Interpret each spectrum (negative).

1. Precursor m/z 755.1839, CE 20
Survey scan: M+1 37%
STRONG, over 40% | 293.0497 [C10H13O10-] 413.0814 593.1490 [C27H29O15-] 755.1804 [C36H35O18- precursor]
MEDIUM, 10 to 40% | 161.0240 [C9H5O3-] 294.0502 309.0355 311.0597 [C10H15O11-] 323.0583 327.0562 [C10H15O12-] 339.0589 341.0622 414.0827 429.0917 429.1777 489.1031 [C23H21O12-] 594.1624 [C27H30O15-•] 635.1482
Annotation: Best ion formula, uncertain: C36H35O18-. Estimated probability 0.88. tR 0.2 min.
Ranked candidates for C36H36O18 [M-H]-: CC1OC(Oc2cc(O)c3c(=O)c(O)c(-c4ccc(O)cc4)oc3c2)C(O)C(O)C1OC1OC(COC(=O)C=Cc2ccc(O)c(O)c2)C(O)C(O)C1O, p=0.11; CC1OC(Oc2cc(O)c3c(=O)c(O)c(-c4ccc(O)cc4)oc3c2)C(OC2OC(COC(=O)C=Cc3ccc(O)c(O)c3)C(O)C(O)C2O)C(O)C1O, p=0.10; O=C(C=Cc1ccc(O)c(O)c1)OCC1OC(OC2C(c3c(O)cc4oc(-c5ccc(O)cc5)cc(=O)c4c3O)OC(CO)C(O)C2O)C(O)C(O)C1O, p=0.06; Isovitexin 7-O-(6'''-caffeoyl)-glucopyranoside, O=C(C=Cc1ccc(O)c(O)c1)OCC1OC(Oc2cc3oc(-c4ccc(O)cc4)cc(=O)c3c(O)c2C2OC(CO)C(O)C(O)C2O)C(O)C(O)C1O, p=0.06; not listed, p=0.67

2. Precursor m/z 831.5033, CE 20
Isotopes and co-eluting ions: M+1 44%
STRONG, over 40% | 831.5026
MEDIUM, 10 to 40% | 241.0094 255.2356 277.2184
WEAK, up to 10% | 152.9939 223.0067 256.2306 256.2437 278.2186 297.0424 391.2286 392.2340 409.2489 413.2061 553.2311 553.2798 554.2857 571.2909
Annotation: The ion is C43H76O13P-. A better scan would help confirm this. tR 3.6 min.

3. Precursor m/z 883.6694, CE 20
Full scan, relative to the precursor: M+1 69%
STRONG, over 40% | 480.4363 [C34H56O-•]
MEDIUM, 10 to 40% | 101.0235 [C4H5O3-] 179.0603 279.2348 280.2297 379.4022 481.4480 704.6254 [C52H80-•] 865.4025 883.6668 [C54H91O9- precursor]
WEAK, up to 10% | 143.0363 280.3006 304.2138 415.2384 415.3456 630.4875 705.6533 [C49H85O2-] 723.6650 [C49H87O3-]
Annotation: [M+HCOO]- of C53H90O7; a weak lead is CCCCCC=CCC=CCCCCCCCC(=O)OCC1OC(OC2CCC3(C)C(=CCC4C3CCC3(C)C(C(C)CCC(CC)C(C)C)CCC43)C2)C(O)C(O)C1O or something close to it. A better scan would help confirm this. Estimated probability 0.56. tR 6.0 min.
Ranked candidates for C53H90O7 [M+HCOO]-: CCCCCC=CCC=CCCCCCCCC(=O)OCC1OC(OC2CCC3(C)C(=CCC4C3CCC3(C)C(C(C)CCC(CC)C(C)C)CCC43)C2)C(O)C(O)C1O, p=0.56; not listed, p=0.44

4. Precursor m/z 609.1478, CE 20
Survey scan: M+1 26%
STRONG, over 40% | 298.0498 [C16H10O6-•] 309.0370
MEDIUM, 10 to 40% | 297.0348 327.0526 [C17H11O7-] 328.0405 338.0436 [C18H10O7-•] 339.0568 [C11H15O12-] 429.0817 [C21H17O10-] 489.0976 490.1117 [C23H22O12-•] 609.1449 [C27H29O16- precursor]
WEAK, up to 10% | 285.0401 [C15H9O6-] 299.0492 357.0592 [C18H13O8-] 369.0621 [C19H13O8-] 385.0359 428.0872 430.0817
Annotation: The ion is C27H29O16-. Estimated probability 1.00. tR 0.3 min.

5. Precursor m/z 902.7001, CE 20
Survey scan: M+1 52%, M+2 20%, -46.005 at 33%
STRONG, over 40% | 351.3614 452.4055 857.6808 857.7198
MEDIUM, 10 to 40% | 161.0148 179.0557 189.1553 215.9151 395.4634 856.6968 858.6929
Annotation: Best ion formula, uncertain: C50H96NO12-. tR 5.5 min.

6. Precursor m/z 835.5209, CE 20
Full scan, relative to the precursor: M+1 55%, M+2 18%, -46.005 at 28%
STRONG, over 40% | 253.0876 [C16H13O3-] 277.2175 293.2111 [C18H29O3-]
MEDIUM, 10 to 40% | 179.0543 275.2031 [C18H27O2-] 279.2484 294.2175 511.2765 [C23H43O12-] 512.3082 691.2710 721.4299 [C43H61O9-] 789.5194 [C45H73O11- (CH2O2 lost)] 790.5446 835.5173 [C46H75O13- precursor]
WEAK, up to 10% | 192.1459 259.1998 345.2378 456.2761
Annotation: Best ion formula, uncertain: C46H75O13-. Estimated probability 0.54. tR 3.0 min.

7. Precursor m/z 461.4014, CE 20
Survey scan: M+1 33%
STRONG, over 40% | 417.4094 [C29H53O- (CO2 lost)]
MEDIUM, 10 to 40% | 418.4159 419.3930 461.4035 [C30H53O3- precursor]
WEAK, up to 10% | 373.3636 420.3979
Annotation: C30H53O3-; most likely C30H54O3 as [M-H]-. No structure assigned. A better scan would help confirm this. Estimated probability 0.91. tR 5.0 min.
Ranked candidates for C30H54O3 [M-H]-: CCCCCCCCCCCCCCCCCCCCCCCCCc1cc(O)cc(=O)o1 (in silico), p=0.17; not listed, p=0.83

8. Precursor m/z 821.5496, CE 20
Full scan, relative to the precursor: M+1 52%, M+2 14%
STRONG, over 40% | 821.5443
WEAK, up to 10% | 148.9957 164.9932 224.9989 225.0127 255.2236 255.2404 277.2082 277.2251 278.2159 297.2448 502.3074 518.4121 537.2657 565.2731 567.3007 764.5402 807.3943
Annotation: The ion is C43H81O12S-. A better scan would help confirm this. tR 4.1 min.

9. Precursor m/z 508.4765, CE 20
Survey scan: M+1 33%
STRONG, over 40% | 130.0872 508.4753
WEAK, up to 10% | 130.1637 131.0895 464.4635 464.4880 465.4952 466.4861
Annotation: Formula candidates: C32H62NO3- (39% of fragment height). Top candidate: [M-H]- of C32H63NO3. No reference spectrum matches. tR 4.9 min.

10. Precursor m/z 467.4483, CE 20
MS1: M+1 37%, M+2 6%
STRONG, over 40% | 421.4396 [C29H57O- (CH2O2 lost)] 467.4451 [C30H59O3- precursor]
MEDIUM, 10 to 40% | 422.4403
WEAK, up to 10% | 212.7682 419.4271 [C29H55O- (CH4O2 lost)] 420.4430 422.4720 423.4701 449.9216 450.4479 452.2033
Annotation: Best ion formula, uncertain: C30H59O3-. Likely class: Fatty Acyls. Estimated probability 0.90. tR 5.5 min.

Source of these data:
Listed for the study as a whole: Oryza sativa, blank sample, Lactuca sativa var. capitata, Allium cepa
Mass spectrometer: Waters Xevo G2 Q-Tof
Sample: tissue: leaf, stem; cultivar: Panna; growth med: soil (promix and vermiculite)
Project: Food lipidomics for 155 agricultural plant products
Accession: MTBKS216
